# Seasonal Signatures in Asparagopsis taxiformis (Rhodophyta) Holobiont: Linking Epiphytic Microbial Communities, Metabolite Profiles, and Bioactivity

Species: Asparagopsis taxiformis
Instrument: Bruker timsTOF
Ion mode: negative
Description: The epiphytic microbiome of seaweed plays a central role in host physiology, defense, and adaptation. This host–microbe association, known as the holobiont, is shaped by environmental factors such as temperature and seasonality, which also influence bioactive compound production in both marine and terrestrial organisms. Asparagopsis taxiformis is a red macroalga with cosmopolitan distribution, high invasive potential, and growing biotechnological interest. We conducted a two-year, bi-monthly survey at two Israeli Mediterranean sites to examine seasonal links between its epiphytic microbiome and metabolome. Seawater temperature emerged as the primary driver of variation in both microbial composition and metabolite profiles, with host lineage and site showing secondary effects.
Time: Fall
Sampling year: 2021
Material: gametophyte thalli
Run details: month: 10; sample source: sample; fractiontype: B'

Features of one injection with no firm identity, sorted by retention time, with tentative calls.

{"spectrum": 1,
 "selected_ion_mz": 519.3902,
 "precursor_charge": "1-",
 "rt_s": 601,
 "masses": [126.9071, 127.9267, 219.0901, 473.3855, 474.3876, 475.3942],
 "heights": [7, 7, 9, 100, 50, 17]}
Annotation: Tentative composition C28H55O8-. A better scan would help confirm this. Confidence 0.87.
Peak formulas, by exact mass: 473.3855: C27H53O6- loss of CH2O2

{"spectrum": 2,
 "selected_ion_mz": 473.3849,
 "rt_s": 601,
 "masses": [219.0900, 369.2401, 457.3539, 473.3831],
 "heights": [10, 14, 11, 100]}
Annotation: Tentative composition C27H53O6-. Another ion of the same compound would help confirm this.

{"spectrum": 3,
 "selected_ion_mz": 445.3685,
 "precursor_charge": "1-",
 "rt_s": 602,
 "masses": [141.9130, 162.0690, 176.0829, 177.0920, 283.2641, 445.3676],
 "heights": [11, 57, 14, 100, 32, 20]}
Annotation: [M-H]- of C29H50O3; probably Tocopherylquinone, CC1=C(C)C(=O)C(CCC(C)(O)CCCC(C)CCCC(C)CCCC(C)C)=C(C)C1=O or a near isomer. Class: Prenol lipids. Confidence 0.70.
Structure candidates for C29H50O3 [M-H]-, most likely first: Tocopherylquinone, CC1=C(C)C(=O)C(CCC(C)(O)CCCC(C)CCCC(C)CCCC(C)C)=C(C)C1=O 70% | Cc1c(C)c2c(c(C)c1O)CCC(C)(CCCC(C)CCCC(C)CCCC(C)(C)O)O2 4% | other 26%
Peak formulas, by exact mass: 162.0690: C10H10O2-• | 177.0920: C11H13O2- | 283.2641: C18H35O2- | 445.3676: precursor
